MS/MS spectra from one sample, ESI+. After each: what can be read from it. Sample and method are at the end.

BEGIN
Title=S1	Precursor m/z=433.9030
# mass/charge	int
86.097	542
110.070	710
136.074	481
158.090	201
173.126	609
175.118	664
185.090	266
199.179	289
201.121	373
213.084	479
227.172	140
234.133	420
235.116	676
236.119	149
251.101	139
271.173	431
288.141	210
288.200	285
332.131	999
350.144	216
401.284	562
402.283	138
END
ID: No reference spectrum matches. No formula scored well. By mass alone: 86.097 C5H12N+. Commonly read as 86.097 (leucine or isoleucine immonium), though other structures fit. RT = 3.6 min

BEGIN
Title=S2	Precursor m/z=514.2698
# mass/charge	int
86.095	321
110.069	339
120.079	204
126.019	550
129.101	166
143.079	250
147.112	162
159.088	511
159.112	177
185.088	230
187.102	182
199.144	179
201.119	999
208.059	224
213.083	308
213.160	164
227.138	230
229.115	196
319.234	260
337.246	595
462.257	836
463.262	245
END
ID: Tentative composition C26H36N5O6+. Another ion of the same compound would help confirm this. RT = 3.7 min

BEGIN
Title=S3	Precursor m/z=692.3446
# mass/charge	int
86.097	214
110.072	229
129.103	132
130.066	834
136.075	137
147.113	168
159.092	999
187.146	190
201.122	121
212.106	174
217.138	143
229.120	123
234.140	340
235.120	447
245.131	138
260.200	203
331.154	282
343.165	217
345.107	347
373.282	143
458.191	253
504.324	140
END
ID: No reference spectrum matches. No formula scored well. By mass alone: 159.092 C10H11N2+, 147.113 C6H15N2O2+, 130.066 C9H8N+, 129.103 C6H13N2O+, 86.097 C5H12N+. Commonly read as 159.092 (tryptophan immonium), 130.066 (indole methylene), 86.097 (leucine or isoleucine immonium), though other structures fit. RT = 3.9 min

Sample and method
Organism: Mus musculus
MS platform: impact
Study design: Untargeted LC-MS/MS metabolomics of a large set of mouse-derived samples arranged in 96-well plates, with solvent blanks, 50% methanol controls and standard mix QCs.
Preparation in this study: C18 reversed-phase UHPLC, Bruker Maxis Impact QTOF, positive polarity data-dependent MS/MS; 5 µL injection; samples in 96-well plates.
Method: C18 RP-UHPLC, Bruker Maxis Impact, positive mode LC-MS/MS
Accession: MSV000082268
